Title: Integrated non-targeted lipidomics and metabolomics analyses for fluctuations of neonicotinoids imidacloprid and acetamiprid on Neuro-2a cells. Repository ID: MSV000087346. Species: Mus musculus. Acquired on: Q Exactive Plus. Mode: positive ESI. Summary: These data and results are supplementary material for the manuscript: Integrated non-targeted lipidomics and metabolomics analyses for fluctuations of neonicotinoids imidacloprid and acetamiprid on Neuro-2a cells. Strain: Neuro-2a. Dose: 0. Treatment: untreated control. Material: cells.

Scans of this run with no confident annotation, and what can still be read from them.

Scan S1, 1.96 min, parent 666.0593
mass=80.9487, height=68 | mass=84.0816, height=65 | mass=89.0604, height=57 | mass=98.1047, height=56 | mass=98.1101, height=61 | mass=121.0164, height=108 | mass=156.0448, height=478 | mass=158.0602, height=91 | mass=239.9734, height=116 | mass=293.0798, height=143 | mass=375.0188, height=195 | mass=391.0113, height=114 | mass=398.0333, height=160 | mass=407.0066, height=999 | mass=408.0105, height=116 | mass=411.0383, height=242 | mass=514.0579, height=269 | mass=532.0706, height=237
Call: Fragments with one fitting formula: 89.0604 C4H9O2+, 84.0816 C5H10N+.

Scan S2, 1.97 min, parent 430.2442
mass=80.9487, height=97 | mass=81.0707, height=75 C6H9+ | mass=84.0816, height=41 C5H10N+ tetrahydropyridinium (piperidine type) | mass=85.0656, height=70 C5H9O+ | mass=91.0583, height=44 | mass=102.0919, height=46 C5H12NO+ | mass=115.0395, height=60 C5H7O3+ (piece *C(=O)CCC(=O)OC) | mass=119.0861, height=63 C9H11+ | mass=123.1173, height=324 | mass=159.0656, height=140 C7H11O4+ (piece *CCOC(=O)CCC(=O)OC) | mass=176.0921, height=41 C7H14NO4+ | mass=216.1236, height=999 C10H18NO4+ | mass=217.1270, height=86 | mass=242.1389, height=43 C12H20NO4+ | mass=321.3161, height=42 | mass=338.3425, height=98
Call: [M+H]+ of C21H35NO8, probably COC(=O)CCC(=O)OCCN1C(C)(C)CC(OC(=O)CCC(=O)OC)CC1(C)C.
Candidates for C21H35NO8 [M+H]+, with the chance of each: COC(=O)CCC(=O)OCCN1C(C)(C)CC(OC(=O)CCC(=O)OC)CC1(C)C 74% | not listed 26%

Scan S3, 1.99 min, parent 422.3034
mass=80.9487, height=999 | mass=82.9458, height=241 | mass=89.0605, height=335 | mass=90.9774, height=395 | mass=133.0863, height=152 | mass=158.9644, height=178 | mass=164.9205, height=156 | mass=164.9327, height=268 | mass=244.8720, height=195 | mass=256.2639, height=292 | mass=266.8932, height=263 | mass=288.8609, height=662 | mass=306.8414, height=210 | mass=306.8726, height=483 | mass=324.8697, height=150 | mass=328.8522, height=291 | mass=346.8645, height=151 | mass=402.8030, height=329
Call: Fragments with one fitting formula: 89.0605 C4H9O2+. Possible markers: 89.0605 (polyethylene glycol unit).
